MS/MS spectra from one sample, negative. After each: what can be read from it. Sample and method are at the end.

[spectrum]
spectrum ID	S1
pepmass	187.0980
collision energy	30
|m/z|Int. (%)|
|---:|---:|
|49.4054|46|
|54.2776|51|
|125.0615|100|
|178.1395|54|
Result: Ion formula C9H15O4-; adduct and structure open. This scan alone may not settle the call. Some main peaks are unassigned, so the spectrum may be mixed. The spectrum may be mixed. Retention time: 1.1 min.

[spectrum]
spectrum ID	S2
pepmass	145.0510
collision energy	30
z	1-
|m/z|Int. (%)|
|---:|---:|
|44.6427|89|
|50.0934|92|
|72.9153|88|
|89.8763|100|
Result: Ion formula C6H9O4-; adduct and structure open. This scan alone may not settle the call. Some main peaks are unassigned, so the spectrum may be mixed. Retention time: 1.1 min.

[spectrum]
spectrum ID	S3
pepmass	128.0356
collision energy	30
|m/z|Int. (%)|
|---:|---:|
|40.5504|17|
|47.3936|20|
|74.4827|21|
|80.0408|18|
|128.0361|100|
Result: Ion formula C5H6NO3-; adduct and structure open. This scan alone may not settle the call. Retention time: 1.1 min.

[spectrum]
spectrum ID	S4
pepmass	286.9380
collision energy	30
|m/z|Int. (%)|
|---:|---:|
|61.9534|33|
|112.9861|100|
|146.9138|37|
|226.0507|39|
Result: Reads as inorganic or metal-containing ion. (p = 0.65). Retention time: 1.1 min.

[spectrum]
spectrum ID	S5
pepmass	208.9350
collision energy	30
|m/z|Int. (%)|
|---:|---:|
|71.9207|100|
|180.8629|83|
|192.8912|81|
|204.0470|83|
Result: Reads as inorganic or metal-containing ion. (p = 0.65). Retention time: 1.1 min.

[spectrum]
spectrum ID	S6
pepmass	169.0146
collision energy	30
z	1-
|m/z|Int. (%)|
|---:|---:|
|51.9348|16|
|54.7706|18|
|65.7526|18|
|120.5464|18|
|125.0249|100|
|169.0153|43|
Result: Ion formula C7H5O5-; adduct and structure open. This scan alone may not settle the call. (p = 0.98). Retention time: 1.1 min.
Annotated peaks: 169.0153 C7H5O5- precursor; 125.0249 C6H5O3-

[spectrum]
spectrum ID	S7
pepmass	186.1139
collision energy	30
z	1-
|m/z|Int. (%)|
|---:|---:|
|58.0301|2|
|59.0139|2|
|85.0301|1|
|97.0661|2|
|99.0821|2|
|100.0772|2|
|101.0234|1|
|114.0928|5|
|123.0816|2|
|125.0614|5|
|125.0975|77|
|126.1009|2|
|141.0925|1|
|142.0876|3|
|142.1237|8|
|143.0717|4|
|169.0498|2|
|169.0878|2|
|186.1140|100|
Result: [M-H]- of C9H17NO3; best candidate, uncertain: 9-amino-9-oxononanoic acid, NC(=O)CCCCCCCC(=O)O. (p = 0.59). Retention time: 1.1 min.
Ranked candidates for C9H17NO3 [M-H]-: 9-amino-9-oxononanoic acid, NC(=O)CCCCCCCC(=O)O: 0.59; 8-amino-2-methyl-8-oxooctanoic acid, CC(CCCCCC(N)=O)C(=O)O: 0.04; none of these: 0.37
Annotated peaks: 186.1140 C9H16NO3- precursor; 143.0717 C7H11O3-; 142.1237 C8H16NO-; 142.0876 C7H12NO2-; 125.0975 C8H13O-; 125.0614 C7H9O2-; 114.0928 C6H12NO-

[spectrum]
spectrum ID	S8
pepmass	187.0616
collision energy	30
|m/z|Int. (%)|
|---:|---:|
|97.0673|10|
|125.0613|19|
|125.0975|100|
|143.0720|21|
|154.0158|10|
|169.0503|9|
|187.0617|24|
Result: Ion C8H11O5-, likely [M-H]- of C8H12O5; structure open. Retention time: 1.1 min.

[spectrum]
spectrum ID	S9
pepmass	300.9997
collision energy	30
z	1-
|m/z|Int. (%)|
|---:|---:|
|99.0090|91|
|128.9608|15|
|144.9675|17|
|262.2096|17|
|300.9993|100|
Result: Best ion formula, uncertain: C14H5O8-. Retention time: 1.1 min.

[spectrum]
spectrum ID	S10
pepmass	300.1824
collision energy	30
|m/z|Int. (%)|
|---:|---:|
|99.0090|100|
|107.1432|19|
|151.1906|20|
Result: Ion C15H26NO5-, likely [M-H]- of C15H27NO5; structure open. (p = 0.76). Retention time: 1.1 min.
Annotated peaks: 99.0090 C4H3O3-

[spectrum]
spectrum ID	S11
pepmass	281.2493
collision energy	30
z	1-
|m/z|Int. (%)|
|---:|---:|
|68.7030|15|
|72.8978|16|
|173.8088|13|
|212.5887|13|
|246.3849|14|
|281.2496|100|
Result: Ion formula C18H33O2-; adduct and structure open. This scan alone may not settle the call. Retention time: 1.1 min.

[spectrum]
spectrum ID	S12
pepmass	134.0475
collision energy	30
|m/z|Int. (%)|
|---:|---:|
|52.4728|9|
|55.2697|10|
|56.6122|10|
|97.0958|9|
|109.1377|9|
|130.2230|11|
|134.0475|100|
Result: Ion formula C5H4N5-; adduct and structure open. This scan alone may not settle the call. Retention time: 1.1 min.

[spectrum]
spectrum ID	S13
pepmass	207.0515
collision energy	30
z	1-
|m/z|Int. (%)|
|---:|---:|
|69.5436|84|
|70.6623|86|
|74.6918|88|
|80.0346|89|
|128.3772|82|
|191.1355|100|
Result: Ion formula C7H11O7-; adduct and structure open. This scan alone may not settle the call. Some main peaks are unassigned, so the spectrum may be mixed. Retention time: 1.2 min.

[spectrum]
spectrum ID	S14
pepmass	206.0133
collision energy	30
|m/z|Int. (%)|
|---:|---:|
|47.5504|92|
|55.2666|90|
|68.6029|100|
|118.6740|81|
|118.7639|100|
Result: Ion formula C6H8NO5S-; adduct and structure open. This scan alone may not settle the call. Some main peaks are unassigned, so the spectrum may be mixed. Retention time: 1.2 min.

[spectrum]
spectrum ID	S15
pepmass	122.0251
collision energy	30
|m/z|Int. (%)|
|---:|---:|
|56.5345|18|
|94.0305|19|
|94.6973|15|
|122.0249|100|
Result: Ion formula C6H4NO2-; adduct and structure open. This scan alone may not settle the call. Retention time: 1.2 min.

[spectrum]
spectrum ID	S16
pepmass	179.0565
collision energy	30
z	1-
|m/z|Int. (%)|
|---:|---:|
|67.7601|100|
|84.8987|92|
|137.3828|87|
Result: Ion formula C6H11O6-; adduct and structure open. This scan alone may not settle the call. Some main peaks are unassigned, so the spectrum may be mixed. Retention time: 1.2 min.

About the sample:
Mass spectrometer: Thermo Orbitrap Exploris 120
Study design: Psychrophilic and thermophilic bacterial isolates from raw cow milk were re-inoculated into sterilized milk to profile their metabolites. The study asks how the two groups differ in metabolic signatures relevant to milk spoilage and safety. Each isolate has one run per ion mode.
Sample metadata: group: psychrophile; material: sterilized milk culture; method: negative ion mode; strain: isolate D73; treatment: psychrophilic isolate inoculated, 6.5 C for 10 days
Dataset: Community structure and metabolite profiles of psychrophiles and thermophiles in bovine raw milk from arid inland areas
